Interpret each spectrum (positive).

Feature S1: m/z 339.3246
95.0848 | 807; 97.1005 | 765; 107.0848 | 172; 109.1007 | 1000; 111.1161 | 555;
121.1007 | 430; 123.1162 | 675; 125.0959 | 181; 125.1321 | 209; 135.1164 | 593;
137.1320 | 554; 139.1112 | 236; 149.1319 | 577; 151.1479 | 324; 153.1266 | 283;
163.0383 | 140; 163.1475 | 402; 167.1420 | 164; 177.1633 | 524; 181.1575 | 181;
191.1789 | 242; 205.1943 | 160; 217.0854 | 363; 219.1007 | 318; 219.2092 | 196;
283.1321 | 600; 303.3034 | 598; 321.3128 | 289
Likely formula C22H42O2 ([M+H]+, ion C22H43O2+). Likely class: Fatty Acyls. Confidence 0.83. tR 8.4 min.
Fragment ions: 95.0848 C7H11+; 97.1005 C7H13+; 107.0848 C8H11+; 109.1007 C8H13+; 111.1161 C8H15+; 121.1007 C9H13+; 123.1162 C9H15+; 125.0959 C8H13O+; 125.1321 C9H17+; 135.1164 C10H15+; 137.1320 C10H17+; 139.1112 C9H15O+; 149.1319 C11H17+; 151.1479 C11H19+; 153.1266 C10H17O+; 163.1475 C12H19+; 167.1420 C11H19O+; 177.1633 C13H21+; 181.1575 C12H21O+; 303.3034 C22H39+ (2 H2O lost); 321.3128 C22H41O+ (H2O lost)

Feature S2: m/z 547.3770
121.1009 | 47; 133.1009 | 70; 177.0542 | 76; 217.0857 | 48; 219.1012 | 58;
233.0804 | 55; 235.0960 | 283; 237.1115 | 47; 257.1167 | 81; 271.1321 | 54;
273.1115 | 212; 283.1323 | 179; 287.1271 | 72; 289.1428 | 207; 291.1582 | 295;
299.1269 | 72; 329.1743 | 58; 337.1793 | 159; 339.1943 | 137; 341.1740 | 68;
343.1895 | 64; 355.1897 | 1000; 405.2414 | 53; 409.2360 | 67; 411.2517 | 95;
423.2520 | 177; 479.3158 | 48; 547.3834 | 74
Ion formula probably C36H51O4+. This ion alone may not settle the call. Confidence 0.80. tR 8.4 min.
Fragment ions: 121.1009 C9H13+; 133.1009 C10H13+; 177.0542 C10H9O3+; 217.0857 C13H13O3+; 219.1012 C13H15O3+; 233.0804 C13H13O4+; 235.0960 C13H15O4+; 237.1115 C13H17O4+; 257.1167 C16H17O3+; 271.1321 C17H19O3+; 273.1115 C16H17O4+; 283.1323 C18H19O3+; 287.1271 C17H19O4+; 289.1428 C17H21O4+; 291.1582 C17H23O4+; 299.1269 C18H19O4+; 329.1743 C20H25O4+; 337.1793 C22H25O3+; 339.1943 C22H27O3+; 341.1740 C21H25O4+; 343.1895 C21H27O4+; 355.1897 C22H27O4+; 405.2414 C27H33O3+; 409.2360 C26H33O4+; 411.2517 C26H35O4+; 423.2520 C27H35O4+; 479.3158 C31H43O4+ (C5H8 lost)

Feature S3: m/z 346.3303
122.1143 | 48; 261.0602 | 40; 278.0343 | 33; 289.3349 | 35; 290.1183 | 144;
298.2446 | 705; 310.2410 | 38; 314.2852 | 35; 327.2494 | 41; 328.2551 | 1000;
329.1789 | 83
Ion formula probably C20H44NO3+. Some main peaks are unassigned, so the spectrum may be mixed. tR 8.4 min.

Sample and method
Source given for the study: soil microbial community
Mass spectrometer: LTQ Orbitrap Velos Pro
Time: 0 min after wet-up
Material: arid grassland soil
Treatment: dry soil, no rewetting
Method: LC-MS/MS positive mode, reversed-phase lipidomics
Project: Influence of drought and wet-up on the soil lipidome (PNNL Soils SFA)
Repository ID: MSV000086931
